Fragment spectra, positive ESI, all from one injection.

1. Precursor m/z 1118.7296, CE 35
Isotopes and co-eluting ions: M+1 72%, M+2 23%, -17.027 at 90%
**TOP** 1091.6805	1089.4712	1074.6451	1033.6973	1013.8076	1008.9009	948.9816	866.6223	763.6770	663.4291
Ion formula probably C60H96N9O11+. This ion alone may not settle the call. Some main peaks are unassigned, so the spectrum may be mixed. Retention 2782 s.

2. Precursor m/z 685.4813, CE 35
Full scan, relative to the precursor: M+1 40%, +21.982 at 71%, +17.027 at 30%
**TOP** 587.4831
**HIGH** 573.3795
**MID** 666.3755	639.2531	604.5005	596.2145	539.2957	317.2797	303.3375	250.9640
Ion formula probably C38H70O8P+. A better scan would help confirm this. Some main peaks are unassigned, so the spectrum may be mixed. Retention 2783 s.

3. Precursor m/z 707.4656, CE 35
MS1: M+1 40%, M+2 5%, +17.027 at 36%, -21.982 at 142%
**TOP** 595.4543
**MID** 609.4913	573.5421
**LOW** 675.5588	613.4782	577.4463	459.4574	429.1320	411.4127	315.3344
Ion formula probably C38H69NaO8P+. This ion alone may not settle the call. Retention 2783 s.

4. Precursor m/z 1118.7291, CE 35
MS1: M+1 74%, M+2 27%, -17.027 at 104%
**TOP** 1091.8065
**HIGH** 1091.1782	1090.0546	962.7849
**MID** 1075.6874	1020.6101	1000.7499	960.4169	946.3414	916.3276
Ion formula probably C60H96N9O11+. This ion alone may not settle the call. Some main peaks are unassigned, so the spectrum may be mixed. Retention 2784 s.

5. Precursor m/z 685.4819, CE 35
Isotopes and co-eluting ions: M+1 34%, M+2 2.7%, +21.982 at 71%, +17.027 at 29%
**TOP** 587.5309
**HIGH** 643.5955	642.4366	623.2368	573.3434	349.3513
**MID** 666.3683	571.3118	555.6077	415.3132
Ion formula probably C38H70O8P+. A better scan would help confirm this. Some main peaks are unassigned, so the spectrum may be mixed. Retention 2785 s.

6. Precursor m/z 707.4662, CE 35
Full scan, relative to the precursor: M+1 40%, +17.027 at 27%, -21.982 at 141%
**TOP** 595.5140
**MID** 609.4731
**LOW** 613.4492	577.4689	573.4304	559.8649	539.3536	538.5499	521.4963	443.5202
Ion formula probably C38H69NaO8P+. This ion alone may not settle the call. Some main peaks are unassigned, so the spectrum may be mixed. Retention 2785 s.

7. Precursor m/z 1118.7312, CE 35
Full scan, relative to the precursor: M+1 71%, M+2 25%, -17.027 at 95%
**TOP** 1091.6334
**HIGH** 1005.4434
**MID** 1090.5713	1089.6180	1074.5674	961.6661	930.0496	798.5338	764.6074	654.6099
Ion formula probably C60H96N9O11+. This ion alone may not settle the call. Some main peaks are unassigned, so the spectrum may be mixed. Retention 2786 s.

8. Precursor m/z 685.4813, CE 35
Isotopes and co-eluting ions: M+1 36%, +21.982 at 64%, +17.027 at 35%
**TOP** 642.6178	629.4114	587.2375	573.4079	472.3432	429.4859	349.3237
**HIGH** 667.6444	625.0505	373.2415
Ion formula probably C38H70O8P+. A better scan would help confirm this. Some main peaks are unassigned, so the spectrum may be mixed. Retention 2787 s.

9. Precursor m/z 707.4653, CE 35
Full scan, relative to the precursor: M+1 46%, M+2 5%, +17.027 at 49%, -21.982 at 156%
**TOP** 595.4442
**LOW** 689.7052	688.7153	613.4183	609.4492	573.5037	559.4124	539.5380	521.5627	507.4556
A weak lead: PA 35:3, C38H69O8P, [M+Na]+. This ion alone may not settle the call. Retention 2787 s.

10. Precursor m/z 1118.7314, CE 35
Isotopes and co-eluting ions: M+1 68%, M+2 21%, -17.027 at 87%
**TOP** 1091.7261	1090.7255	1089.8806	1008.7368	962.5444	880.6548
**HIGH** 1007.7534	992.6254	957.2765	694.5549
Ion formula probably C60H96N9O11+. This ion alone may not settle the call. Some main peaks are unassigned, so the spectrum may be mixed. Retention 2788 s.

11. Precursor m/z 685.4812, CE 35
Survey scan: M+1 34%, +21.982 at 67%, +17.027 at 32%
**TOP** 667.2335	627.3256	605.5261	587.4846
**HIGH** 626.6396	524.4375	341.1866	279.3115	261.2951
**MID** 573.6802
Ion formula probably C38H70O8P+. A better scan would help confirm this. Some main peaks are unassigned, so the spectrum may be mixed. Retention 2789 s.

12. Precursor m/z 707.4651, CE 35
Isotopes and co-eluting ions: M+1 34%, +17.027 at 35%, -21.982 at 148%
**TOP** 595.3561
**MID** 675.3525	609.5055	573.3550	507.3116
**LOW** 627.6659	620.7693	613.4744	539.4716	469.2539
Ion formula probably C38H69NaO8P+. This ion alone may not settle the call. Some main peaks are unassigned, so the spectrum may be mixed. Retention 2789 s.

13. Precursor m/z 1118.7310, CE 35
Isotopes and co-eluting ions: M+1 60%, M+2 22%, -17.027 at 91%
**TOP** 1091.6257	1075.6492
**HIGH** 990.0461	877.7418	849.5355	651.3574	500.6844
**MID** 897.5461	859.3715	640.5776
Ion formula probably C60H96N9O11+. This ion alone may not settle the call. Some main peaks are unassigned, so the spectrum may be mixed. Retention 2790 s.

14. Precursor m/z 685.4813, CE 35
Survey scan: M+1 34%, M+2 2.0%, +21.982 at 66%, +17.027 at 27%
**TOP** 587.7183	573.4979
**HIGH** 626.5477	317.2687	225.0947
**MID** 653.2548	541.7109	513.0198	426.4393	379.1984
Ion formula probably C38H70O8P+. A better scan would help confirm this. Some main peaks are unassigned, so the spectrum may be mixed. Retention 2791 s.

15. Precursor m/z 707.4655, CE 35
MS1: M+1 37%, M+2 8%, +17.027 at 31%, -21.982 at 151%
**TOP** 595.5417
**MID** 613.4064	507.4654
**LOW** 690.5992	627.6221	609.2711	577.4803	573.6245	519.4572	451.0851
Ion formula probably C38H69NaO8P+. This ion alone may not settle the call. Some main peaks are unassigned, so the spectrum may be mixed. Retention 2791 s.

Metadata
Organism listed for the study: Brassica oleracea var. capitata
Instrument: LTQ-FT (Thermo Fisher Scientific)
Sample: cultivar: K7-705; tissue: leaf; organism: Brassica oleracea var. capitata
Data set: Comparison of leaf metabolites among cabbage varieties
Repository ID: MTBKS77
